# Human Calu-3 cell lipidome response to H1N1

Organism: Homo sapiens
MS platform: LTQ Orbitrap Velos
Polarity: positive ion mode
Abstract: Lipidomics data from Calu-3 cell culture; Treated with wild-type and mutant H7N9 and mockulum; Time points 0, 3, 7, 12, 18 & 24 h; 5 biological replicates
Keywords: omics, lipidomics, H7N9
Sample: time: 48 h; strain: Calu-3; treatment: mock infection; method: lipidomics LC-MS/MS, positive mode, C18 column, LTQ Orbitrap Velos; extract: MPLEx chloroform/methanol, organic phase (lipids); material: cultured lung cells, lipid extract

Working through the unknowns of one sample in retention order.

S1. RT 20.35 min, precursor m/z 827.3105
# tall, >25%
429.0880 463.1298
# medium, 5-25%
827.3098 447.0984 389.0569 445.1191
Reads as siloxane background ion. Estimated probability 0.95.

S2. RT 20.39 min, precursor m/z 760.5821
# tall, >25%
743.5599 [C42H80O8P+] 184.0183
# medium, 5-25%
547.3394 [C28H52O8P+] 742.3988 575.5087 [C40H65NO+•] 505.2249 504.1574 281.0536 699.6923 606.6130 431.1818 283.0924 282.1024 725.3757 285.2492
# short, <5%
724.3875 700.8319 619.6927 503.3434 702.2357 578.4316 502.6125 430.1158 631.4761 506.1330 657.1598 655.5238 549.3397 518.1541 738.4561 684.3134 495.0113 329.3222 744.6172 703.2104 683.2313
Tentatively the lipid PC 34:1 (C42H82NO8P, [M+H]+). This scan alone may not settle the call. Estimated probability 0.54.

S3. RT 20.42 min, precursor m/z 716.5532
# tall, >25%
133.0859 [C6H13O3+]
# medium, 5-25%
177.1120 [C8H17O4+] 184.0732 [C9H12O4+•] 117.0909 [C6H13O2+] 474.8702 97.1012 [C7H13+] 191.1425 [C13H19O+]
# short, <5%
111.1167 [C8H15+] 364.2293 131.0702 [C6H11O3+] 492.8817 657.0655 475.8749 175.0962 221.1376
Tentatively CCCCCCCCCCCCCCOCCOCCOCCOCCOCCOCCOCCOCCOCCOCCOCCO or a related isomer (C36H74O12, [M+NH4]+). Likely class: Organooxygen compounds. Estimated probability 0.50.
Structure candidates for C36H74O12 [M+NH4]+, most likely first: CCCCCCCCCCCCCCOCCOCCOCCOCCOCCOCCOCCOCCOCCOCCOCCO (50%); none of these (50%)

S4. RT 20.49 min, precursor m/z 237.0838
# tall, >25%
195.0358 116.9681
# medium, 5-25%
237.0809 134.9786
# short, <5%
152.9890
Probably not a sample metabolite as such: calcium adduct ion, CaC8H21O3S+. Estimated probability 0.93.

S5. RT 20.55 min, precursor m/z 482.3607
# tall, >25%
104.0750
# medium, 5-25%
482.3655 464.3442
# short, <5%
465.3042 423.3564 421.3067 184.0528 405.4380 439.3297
Composition C24H53NO6P+; not identified further. Likely class: Glycerophospholipids. This scan alone may not settle the call. Estimated probability 0.97.

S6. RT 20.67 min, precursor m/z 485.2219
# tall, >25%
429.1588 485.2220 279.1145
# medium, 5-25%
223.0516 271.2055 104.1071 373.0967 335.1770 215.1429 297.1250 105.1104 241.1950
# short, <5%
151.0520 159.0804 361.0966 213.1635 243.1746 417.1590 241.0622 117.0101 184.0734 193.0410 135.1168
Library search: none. No formula scored well. Mass differences fit C4H8 to 429.1588. By mass alone: 104.1071 C5H14NO+. Often a marker: 104.1071 (choline); isomers are possible.

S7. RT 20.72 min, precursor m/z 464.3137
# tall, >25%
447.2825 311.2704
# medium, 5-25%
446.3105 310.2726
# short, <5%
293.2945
Composition C23H47NO6P+; not identified further. This scan alone may not settle the call.

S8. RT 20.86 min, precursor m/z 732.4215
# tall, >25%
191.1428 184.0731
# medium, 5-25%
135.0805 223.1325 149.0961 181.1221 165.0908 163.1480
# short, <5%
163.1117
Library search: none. No formula scored well. By mass alone: 163.1480 C12H19+, 149.0961 C10H13O+, 135.0805 C9H11O+.

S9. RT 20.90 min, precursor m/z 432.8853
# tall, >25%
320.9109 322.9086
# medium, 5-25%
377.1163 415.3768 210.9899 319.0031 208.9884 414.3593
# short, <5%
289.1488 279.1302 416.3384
Reads as inorganic or metal-containing ion. This scan alone may not settle the call. Estimated probability 0.78.

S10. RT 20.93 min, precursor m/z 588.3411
# tall, >25%
588.3411 [precursor] 370.1741 [C18H25N3NaO4+] 152.0067 [C3H3N3NaO3+] 219.1743 [C15H23O+ (*Cc1cc(C(C)(C)C)c(O)c(C(C)(C)C)c1)]
# medium, 5-25%
241.1561 [C15H22NaO+]
Likely CC(C)(C)c1cc(Cn2c(=O)[nH]c(=O)n(Cc3cc(C(C)(C)C)c(O)c(C(C)(C)C)c3)c2=O)cc(C(C)(C)C)c1O (C33H47N3O5, [M+Na]+). Estimated probability 0.75.
Structure candidates for C33H47N3O5 [M+Na]+, most likely first: CC(C)(C)c1cc(Cn2c(=O)[nH]c(=O)n(Cc3cc(C(C)(C)C)c(O)c(C(C)(C)C)c3)c2=O)cc(C(C)(C)C)c1O (75%); none of these (25%)

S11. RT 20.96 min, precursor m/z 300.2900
# tall, >25%
300.2896 [precursor] 283.2631 [C18H35O2+]
# medium, 5-25%
282.2791 [C18H36NO+] 239.2367 [C16H31O+]
# short, <5%
95.0857 [C7H11+] 109.1013 [C8H13+] 123.1170 [C9H15+] 97.1014 137.1325
Tentatively Palmitoylethanolamide, CCCCCCCCCCCCCCCC(=O)NCCO or a related isomer (C18H37NO2, [M+H]+). Likely class: Organonitrogen compounds. Estimated probability 0.67.
Structure candidates for C18H37NO2 [M+H]+, most likely first: Palmitoylethanolamide, CCCCCCCCCCCCCCCC(=O)NCCO (67%); 2-aminoethyl hexadecanoate, CCCCCCCCCCCCCCCC(=O)OCCN (4%); none of these (29%)

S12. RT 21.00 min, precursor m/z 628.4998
# tall, >25%
133.0859 [C6H13O3+]
# medium, 5-25%
177.1120 [C8H17O4+] 410.1136 117.0911 [C6H13O2+]
# short, <5%
299.1062 97.1010 [C7H13+] 111.1169 [C8H15+] 288.9785 219.1738 131.0705 104.1070 221.1373
Likely formula C32H66O10 ([M+NH4]+, ion C32H70NO10+). Estimated probability 0.95.
Structure candidates for C32H66O10 [M+NH4]+, most likely first: CCCCCCCCCCCCCCOCCOCCOCCOCCOCCOCCOCCOCCOCCO (30%); none of these (70%)

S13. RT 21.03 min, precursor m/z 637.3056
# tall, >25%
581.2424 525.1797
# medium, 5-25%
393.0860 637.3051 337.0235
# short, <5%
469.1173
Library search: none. Formula candidates: C27H50NaO15+ 0.44. Mass differences fit C4H8 to 581.2424.

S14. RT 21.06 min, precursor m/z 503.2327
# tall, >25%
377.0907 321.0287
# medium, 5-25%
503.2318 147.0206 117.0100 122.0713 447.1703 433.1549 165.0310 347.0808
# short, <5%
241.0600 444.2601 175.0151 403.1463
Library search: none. No formula scored well. Mass differences fit C4H8 to 447.1703. By mass alone: 122.0713 C6H8N3+.

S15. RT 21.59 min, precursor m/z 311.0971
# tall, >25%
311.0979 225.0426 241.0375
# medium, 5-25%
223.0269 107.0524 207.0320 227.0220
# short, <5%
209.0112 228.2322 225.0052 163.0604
Reads as siloxane background ion. Estimated probability 0.95.

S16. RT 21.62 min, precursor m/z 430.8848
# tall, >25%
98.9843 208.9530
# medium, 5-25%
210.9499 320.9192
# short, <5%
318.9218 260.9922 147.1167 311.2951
Reads as inorganic or metal-containing ion. Estimated probability 0.80.
